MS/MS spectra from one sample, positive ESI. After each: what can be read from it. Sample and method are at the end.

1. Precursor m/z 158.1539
158.154 <100> "C9H20NO+ (precursor)"
102.091 <41> "C5H12NO+ loss of C4H8"
90.977 <24>
57.070 <9> "C4H9+ loss of C5H11NO"
128.951 <6>
117.960 <5>
146.962 <5>
55.935 <4>
112.112 <4> "C7H14N+ loss of C2H6O"
135.945 <3>
135.970 <3>
64.978 <2>
125.961 <2>
153.956 <2>
Assignment: Likely formula C9H19NO ([M+H]+, ion C9H20NO+). Confidence 0.86. RT 7.1 min.
Possible structures for C9H19NO [M+H]+ (probability): 3-methyl-N-(2-methylpropyl)butanamide, CC(C)CNC(=O)CC(C)C (6%); N-(2-methylpropyl)pentanamide, CCCCC(=O)NCC(C)C (6%); N,N-dibutylformamide, CCCCN(C=O)CCCC (5%); none of these (83%)

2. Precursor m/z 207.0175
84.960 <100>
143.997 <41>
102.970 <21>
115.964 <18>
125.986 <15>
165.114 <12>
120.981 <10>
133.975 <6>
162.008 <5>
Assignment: Reads as inorganic or metal-containing ion. Confidence 0.80. RT 7.0 min.

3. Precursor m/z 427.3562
151.076 <100> "C9H11O2+"
191.106 <34> "C12H15O2+"
109.101 <25> "C8H13+"
177.164 <24> "C13H21+"
95.086 <14> "C7H11+"
133.102 <11> "C10H13+"
135.117 <11> "C10H15+"
107.086 <10> "C8H11+"
149.096 <10> "C10H13O+"
81.070 <10> "C6H9+"
119.085 <10> "C9H11+"
339.220 <10>
121.101 <9> "C9H13+"
149.132 <8> "C11H17+"
205.123 <8> "C13H17O2+"
204.070 <8>
147.117 <7> "C11H15+"
418.894 <7>
123.117 <7> "C9H15+"
332.237 <7>
97.038 <6>
276.197 <6>
Assignment: Ion formula C29H47O2+; adduct and structure open. This scan alone may not settle the call. Confidence 0.93. RT 6.9 min.
Possible structures for C29H46O2 [M+H]+ (probability): Cholesta-3,5-dien-3-ol acetate, CC(=O)OC1=CC2=CCC3C(CCC4(C)C(C(C)CCCC(C)C)CCC34)C2(C)CC1 (26%); CC1(C)CCC2C(=O)CC3(C)C(=CCC4C5(C)CCC(O)C(C)(C)C5CCC43C)C2C1 (3%); none of these (71%)

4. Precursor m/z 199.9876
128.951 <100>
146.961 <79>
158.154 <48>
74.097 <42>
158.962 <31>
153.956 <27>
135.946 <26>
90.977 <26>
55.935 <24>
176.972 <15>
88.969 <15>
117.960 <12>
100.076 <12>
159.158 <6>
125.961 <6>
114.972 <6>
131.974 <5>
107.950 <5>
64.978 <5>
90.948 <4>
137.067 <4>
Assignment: Reads as inorganic or metal-containing ion. Confidence 0.80. RT 7.1 min.

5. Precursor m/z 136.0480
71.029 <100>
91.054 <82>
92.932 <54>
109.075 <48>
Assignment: Tentative composition C4H7N3NaO+. Another ion of the same compound would help confirm this. RT 7.1 min.

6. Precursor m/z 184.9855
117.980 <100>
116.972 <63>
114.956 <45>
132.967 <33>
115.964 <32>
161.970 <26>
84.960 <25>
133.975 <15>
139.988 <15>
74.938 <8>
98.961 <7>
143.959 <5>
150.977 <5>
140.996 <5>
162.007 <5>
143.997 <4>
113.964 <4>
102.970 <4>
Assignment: Reads as inorganic or metal-containing ion. Confidence 0.80. RT 7.1 min.

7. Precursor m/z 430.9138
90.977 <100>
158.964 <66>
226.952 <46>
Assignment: Likely salt cluster ion: C6H6O12Na7+. Confidence 0.84. RT 6.9 min.

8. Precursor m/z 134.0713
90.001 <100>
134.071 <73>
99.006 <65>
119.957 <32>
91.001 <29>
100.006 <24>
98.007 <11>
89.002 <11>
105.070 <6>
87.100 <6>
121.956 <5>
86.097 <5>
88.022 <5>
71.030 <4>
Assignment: Ion formula C7H8N3+; adduct and structure open. This scan alone may not settle the call. Much of the strong signal is not assigned to this ion. RT 7.1 min.

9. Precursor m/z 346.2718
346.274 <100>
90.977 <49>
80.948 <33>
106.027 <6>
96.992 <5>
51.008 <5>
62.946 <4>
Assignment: Ion formula C20H37NNaO2+; adduct and structure open. Another ion of the same compound would help confirm this. RT 7.0 min.

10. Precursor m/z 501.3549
501.355 <100> "C29H50NaO5+ (precursor)"
441.373 <4>
95.086 <4> "C7H11+"
121.101 <3> "C9H13+"
90.976 <3>
177.163 <3> "C13H21+"
163.149 <2> "C12H19+"
149.133 <2> "C11H17+"
90.057 <2>
Assignment: Likely formula C29H50O5 ([M+Na]+, ion C29H50NaO5+). Likely class: Prenol lipids. Another ion of the same compound would help confirm this. Confidence 0.92. RT 7.1 min.

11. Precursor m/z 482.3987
95.086 <100> "C7H11+"
423.362 <92> "C30H47O+ loss of C2H5NO"
441.373 <75> "C30H49O2+ loss of C2H3N"
163.149 <71> "C12H19+"
109.101 <70> "C8H13+"
203.180 <59> "C15H23+"
135.117 <52> "C10H15+"
161.133 <51> "C12H17+"
107.085 <44> "C8H11+"
121.102 <44> "C9H13+"
215.179 <44> "C16H23+"
149.132 <44> "C11H17+"
111.081 <43> "C7H11O+"
189.164 <39> "C14H21+"
175.148 <38> "C13H19+"
155.011 <35>
201.164 <34> "C15H21+"
247.206 <34> "C17H27O+"
133.101 <33> "C10H13+"
217.195 <32> "C16H25+"
229.195 <31> "C17H25+"
123.116 <31> "C9H15+"
Assignment: Tentative composition C32H52NO2+. Another ion of the same compound would help confirm this. Confidence 0.83. RT 7.0 min.

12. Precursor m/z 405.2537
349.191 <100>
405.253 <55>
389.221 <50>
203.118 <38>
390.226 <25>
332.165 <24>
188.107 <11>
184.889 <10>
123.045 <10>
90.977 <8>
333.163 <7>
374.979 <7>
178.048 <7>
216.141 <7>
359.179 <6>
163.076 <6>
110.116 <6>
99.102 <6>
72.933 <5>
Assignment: Mass differences fit C4H8 to 349.191. Low-mass fragments fit 123.045 C7H7O2+. RT 7.1 min.

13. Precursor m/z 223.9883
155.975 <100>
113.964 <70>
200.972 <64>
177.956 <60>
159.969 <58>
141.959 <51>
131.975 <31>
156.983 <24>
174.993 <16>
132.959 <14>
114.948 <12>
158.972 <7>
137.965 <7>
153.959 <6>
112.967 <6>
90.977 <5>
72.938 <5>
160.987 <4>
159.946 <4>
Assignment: Reads as inorganic or metal-containing ion. Confidence 0.80. RT 7.1 min.

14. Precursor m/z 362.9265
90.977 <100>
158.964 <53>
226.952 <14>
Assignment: Likely salt cluster ion: C5H5O10Na6+. Confidence 0.94. RT 6.9 min.

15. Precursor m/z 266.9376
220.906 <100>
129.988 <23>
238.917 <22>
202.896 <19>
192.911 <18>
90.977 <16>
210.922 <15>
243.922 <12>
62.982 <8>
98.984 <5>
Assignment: Reads as inorganic or metal-containing ion. Confidence 0.80. RT 7.0 min.
